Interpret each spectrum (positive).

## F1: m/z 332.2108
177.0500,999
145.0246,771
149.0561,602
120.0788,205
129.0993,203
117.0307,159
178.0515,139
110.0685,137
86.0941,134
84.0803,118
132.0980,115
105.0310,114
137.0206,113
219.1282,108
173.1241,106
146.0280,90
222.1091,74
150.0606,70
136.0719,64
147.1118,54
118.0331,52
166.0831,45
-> Fragments with one fitting formula: 147.1118 C6H15N2O2+, 84.0803 C5H10N+. Observed at 3.1 min.

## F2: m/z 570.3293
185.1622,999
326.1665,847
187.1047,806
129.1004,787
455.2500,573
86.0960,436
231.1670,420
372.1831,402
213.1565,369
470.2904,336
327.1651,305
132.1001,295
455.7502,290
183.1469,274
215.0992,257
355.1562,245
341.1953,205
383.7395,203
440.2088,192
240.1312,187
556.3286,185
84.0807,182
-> Fragments with one fitting formula: 86.0960 C5H12N+, 84.0807 C5H10N+. Observed at 3.7 min.

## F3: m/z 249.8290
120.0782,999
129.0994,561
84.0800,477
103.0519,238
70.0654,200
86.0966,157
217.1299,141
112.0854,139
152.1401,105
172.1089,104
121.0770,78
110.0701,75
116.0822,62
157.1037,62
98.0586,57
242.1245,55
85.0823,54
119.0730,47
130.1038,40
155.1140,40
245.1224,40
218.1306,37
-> Unassigned. Observed at 3.1 min.

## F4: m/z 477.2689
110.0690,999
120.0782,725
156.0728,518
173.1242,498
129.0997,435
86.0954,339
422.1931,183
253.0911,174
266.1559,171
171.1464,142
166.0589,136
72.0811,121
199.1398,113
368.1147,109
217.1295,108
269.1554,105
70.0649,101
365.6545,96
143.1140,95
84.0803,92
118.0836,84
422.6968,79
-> Fragments with one fitting formula: 86.0954 C5H12N+, 84.0803 C5H10N+, 72.0811 C4H10N+, 70.0649 C4H8N+. Observed at 3.8 min.

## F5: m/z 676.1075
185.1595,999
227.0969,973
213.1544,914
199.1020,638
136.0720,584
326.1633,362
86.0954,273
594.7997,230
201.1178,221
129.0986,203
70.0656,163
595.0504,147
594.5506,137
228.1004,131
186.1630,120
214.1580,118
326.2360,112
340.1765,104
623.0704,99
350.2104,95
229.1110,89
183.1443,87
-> Fragments with one fitting formula: 86.0954 C5H12N+, 70.0656 C4H8N+. Observed at 3.9 min.

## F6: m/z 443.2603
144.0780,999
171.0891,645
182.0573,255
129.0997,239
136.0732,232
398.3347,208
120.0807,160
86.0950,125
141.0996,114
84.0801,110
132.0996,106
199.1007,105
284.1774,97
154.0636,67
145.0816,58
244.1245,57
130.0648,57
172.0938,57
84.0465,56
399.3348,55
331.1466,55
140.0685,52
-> Fragments with one fitting formula: 130.0648 C9H8N+, 84.0801 C5H10N+. Observed at 4.1 min.

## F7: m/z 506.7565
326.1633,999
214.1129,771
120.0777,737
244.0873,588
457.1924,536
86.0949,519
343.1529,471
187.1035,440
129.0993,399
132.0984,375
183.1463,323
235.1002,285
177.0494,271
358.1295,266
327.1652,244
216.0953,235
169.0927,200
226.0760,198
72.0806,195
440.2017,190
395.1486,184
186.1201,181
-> Fragments with one fitting formula: 72.0806 C4H10N+. Observed at 3.9 min.

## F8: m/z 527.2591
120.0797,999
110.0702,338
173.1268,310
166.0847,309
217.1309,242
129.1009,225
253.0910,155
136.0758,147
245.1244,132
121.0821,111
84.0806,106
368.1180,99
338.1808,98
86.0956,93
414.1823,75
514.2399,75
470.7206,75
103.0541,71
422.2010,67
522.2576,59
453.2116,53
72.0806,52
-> Fragments with one fitting formula: 103.0541 C8H7+, 86.0956 C5H12N+, 84.0806 C5H10N+, 72.0806 C4H10N+. Observed at 4.2 min.

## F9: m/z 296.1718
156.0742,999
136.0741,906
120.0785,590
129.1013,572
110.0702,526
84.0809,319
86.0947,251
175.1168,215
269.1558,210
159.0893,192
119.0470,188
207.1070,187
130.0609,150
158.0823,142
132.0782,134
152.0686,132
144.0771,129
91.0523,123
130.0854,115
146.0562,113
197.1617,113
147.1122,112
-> Fragments with one fitting formula: 147.1122 C6H15N2O2+, 84.0809 C5H10N+. Observed at 2.9 min.

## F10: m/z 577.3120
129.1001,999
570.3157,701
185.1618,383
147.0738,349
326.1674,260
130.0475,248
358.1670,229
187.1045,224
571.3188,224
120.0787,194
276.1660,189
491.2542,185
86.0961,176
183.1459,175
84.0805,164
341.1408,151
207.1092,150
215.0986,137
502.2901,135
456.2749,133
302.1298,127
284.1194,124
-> Fragments with one fitting formula: 86.0961 C5H12N+, 84.0805 C5H10N+. Observed at 3.4 min.

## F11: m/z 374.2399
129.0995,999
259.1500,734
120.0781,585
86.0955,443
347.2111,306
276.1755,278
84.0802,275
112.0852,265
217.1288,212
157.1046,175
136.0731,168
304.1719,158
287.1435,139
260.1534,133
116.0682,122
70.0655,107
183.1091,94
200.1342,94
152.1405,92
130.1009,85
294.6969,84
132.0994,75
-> Fragments with one fitting formula: 86.0955 C5H12N+, 84.0802 C5H10N+, 70.0655 C4H8N+. Observed at 3.1 min.

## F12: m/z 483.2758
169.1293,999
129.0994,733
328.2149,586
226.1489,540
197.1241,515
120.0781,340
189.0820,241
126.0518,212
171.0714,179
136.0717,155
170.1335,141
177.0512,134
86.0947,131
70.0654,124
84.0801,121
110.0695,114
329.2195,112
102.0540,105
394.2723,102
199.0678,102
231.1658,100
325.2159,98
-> Fragments with one fitting formula: 102.0540 C4H8NO2+, 84.0801 C5H10N+, 70.0654 C4H8N+. Observed at 3.2 min.

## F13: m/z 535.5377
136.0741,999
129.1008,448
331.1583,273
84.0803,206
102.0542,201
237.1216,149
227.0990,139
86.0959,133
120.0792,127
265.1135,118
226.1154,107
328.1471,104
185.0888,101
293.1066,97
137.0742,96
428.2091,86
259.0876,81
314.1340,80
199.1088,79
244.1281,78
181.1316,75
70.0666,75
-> Fragments with one fitting formula: 102.0542 C4H8NO2+, 86.0959 C5H12N+, 84.0803 C5H10N+. Observed at 4.2 min.

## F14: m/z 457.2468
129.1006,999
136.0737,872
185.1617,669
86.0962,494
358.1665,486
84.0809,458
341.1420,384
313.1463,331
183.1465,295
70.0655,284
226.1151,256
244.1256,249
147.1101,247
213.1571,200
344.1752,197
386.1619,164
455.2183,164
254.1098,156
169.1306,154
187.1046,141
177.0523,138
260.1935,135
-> Fragments with one fitting formula: 86.0962 C5H12N+, 84.0809 C5H10N+, 70.0655 C4H8N+. Observed at 2.8 min.

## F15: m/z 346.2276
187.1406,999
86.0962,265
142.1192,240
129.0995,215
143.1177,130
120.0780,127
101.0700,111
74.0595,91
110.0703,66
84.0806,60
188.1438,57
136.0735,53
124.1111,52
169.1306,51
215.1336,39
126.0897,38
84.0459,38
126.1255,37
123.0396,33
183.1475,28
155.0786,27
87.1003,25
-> Fragments with one fitting formula: 101.0700 C4H9N2O+, 86.0962 C5H12N+, 84.0806 C5H10N+, 74.0595 C3H8NO+. Observed at 2.9 min.

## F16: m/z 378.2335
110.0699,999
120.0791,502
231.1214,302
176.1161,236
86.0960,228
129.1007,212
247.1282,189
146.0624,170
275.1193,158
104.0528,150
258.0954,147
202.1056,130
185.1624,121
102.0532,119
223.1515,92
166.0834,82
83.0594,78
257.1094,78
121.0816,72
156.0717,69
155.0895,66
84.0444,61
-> Fragments with one fitting formula: 86.0960 C5H12N+, 84.0444 C4H6NO+. Observed at 3.5 min.

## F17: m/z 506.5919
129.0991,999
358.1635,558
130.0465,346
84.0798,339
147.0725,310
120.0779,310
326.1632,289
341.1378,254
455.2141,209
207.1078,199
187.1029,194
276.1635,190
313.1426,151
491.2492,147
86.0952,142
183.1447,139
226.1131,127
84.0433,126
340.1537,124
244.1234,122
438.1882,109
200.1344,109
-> Fragments with one fitting formula: 84.0798 C5H10N+. Observed at 3.2 min.

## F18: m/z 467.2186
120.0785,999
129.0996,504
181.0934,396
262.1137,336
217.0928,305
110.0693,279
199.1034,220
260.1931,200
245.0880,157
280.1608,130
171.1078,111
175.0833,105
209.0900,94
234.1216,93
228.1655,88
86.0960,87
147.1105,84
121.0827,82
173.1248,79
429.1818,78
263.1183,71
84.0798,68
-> Fragments with one fitting formula: 86.0960 C5H12N+, 84.0798 C5H10N+. Observed at 3.8 min.

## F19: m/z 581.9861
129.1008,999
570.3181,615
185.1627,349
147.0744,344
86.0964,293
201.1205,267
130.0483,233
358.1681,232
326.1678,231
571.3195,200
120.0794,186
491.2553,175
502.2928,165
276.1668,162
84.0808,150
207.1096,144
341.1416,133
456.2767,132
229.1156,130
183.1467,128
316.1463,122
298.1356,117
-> Fragments with one fitting formula: 86.0964 C5H12N+, 84.0808 C5H10N+. Observed at 3.5 min.

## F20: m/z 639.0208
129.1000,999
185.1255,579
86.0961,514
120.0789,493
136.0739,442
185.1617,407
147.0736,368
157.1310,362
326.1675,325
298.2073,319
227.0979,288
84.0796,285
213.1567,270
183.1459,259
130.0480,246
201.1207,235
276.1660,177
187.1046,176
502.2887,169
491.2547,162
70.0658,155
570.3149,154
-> Fragments with one fitting formula: 86.0961 C5H12N+, 70.0658 C4H8N+. Observed at 3.7 min.

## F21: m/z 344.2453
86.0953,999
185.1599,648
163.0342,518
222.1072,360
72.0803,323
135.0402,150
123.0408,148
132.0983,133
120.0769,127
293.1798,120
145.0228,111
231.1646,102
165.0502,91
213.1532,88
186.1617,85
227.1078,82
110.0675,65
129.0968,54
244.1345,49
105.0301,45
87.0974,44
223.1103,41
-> Fragments with one fitting formula: 86.0953 C5H12N+, 72.0803 C4H10N+. Observed at 3.3 min.

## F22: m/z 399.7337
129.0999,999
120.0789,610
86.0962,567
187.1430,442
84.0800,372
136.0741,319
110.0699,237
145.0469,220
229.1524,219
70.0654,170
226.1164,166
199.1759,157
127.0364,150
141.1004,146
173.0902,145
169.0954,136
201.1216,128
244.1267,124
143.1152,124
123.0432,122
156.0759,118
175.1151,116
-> Fragments with one fitting formula: 86.0962 C5H12N+, 84.0800 C5H10N+, 70.0654 C4H8N+. Observed at 2.8 min.

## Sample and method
Organism: Solanum tuberosum
MS platform: maXis
Preparation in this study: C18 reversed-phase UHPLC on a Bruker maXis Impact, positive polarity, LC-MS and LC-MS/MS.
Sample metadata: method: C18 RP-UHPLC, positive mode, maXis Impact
Project: Food potato 2018
Tags: Food, potato
